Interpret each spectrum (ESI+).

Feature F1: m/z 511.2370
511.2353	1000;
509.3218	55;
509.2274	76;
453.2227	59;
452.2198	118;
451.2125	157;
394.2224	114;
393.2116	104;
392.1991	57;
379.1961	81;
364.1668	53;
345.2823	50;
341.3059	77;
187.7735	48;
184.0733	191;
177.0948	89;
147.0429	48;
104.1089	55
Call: Precursor loses C5H8O4 to 379.1961. Formula: undetermined. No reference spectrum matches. tR 362 s.

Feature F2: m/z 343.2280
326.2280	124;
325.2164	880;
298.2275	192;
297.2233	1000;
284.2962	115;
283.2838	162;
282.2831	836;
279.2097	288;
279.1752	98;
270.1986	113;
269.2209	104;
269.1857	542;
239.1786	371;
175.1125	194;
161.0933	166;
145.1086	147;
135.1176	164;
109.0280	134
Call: Likely formula C22H30O3 ([M+H]+, ion C22H31O3+). tR 361 s.

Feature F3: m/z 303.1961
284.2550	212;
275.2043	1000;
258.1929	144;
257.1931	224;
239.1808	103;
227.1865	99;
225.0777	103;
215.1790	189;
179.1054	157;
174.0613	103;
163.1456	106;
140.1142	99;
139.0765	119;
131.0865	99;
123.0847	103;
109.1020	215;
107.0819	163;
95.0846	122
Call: Best ion formula, uncertain: C19H27O3+. tR 319 s.

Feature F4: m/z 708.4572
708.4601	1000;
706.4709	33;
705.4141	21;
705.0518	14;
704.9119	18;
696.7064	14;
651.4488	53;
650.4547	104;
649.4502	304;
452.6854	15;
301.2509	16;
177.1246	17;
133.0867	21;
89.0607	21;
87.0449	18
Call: By mass alone: 133.0867 C6H13O3+, 89.0607 C4H9O2+, 87.0449 C4H7O2+. Formula: undetermined. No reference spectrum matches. tR 393 s.

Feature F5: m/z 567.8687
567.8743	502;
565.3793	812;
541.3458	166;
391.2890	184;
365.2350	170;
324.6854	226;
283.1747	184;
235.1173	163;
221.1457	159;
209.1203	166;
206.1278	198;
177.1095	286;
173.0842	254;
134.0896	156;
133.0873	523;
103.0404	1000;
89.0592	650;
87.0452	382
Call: By mass alone: 133.0873 C6H13O3+, 103.0404 C4H7O3+, 87.0452 C4H7O2+. Often a marker: 133.0873 (polyethylene glycol unit); isomers are possible. Formula: undetermined. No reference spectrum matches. tR 404 s.

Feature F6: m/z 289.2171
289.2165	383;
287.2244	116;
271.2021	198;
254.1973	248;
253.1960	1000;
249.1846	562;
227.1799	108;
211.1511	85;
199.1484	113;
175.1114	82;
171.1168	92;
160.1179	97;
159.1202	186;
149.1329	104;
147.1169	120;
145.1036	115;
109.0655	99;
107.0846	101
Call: The ion is C19H29O2+. tR 340 s.

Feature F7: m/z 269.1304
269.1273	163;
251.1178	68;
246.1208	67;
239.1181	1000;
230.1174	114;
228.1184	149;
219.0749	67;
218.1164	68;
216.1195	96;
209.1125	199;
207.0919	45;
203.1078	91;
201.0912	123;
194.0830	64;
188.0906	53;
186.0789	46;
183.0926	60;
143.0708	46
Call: Best ion formula, uncertain: C16H17N2O2+. A better scan would help confirm this. Estimated probability 0.82. tR 397 s.
Peak assignments: 269.1273 C16H17N2O2+ precursor; 239.1181 C15H15N2O+ (loss of CH2O); 207.0919 C14H11N2+ (loss of C2H6O2); 203.1078 C13H15O2+ (loss of C3H2N2); 201.0912 C13H13O2+ (loss of C3H4N2); 183.0926 C12H11N2+ (loss of C4H6O2)

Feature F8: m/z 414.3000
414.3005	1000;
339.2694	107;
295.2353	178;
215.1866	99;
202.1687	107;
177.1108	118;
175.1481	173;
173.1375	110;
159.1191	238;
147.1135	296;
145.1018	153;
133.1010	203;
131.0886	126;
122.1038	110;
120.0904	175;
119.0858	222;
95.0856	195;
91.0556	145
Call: The ion is C26H40NO3+. tR 318 s.

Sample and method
Organism: Homo sapiens
Acquired on: maXis impact HD
Extract: 90% ethanol-water
Method: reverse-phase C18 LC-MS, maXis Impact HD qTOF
Material: stool (fecal swab)
Title: American Gut Phase 1 - Metabolomics
Accession: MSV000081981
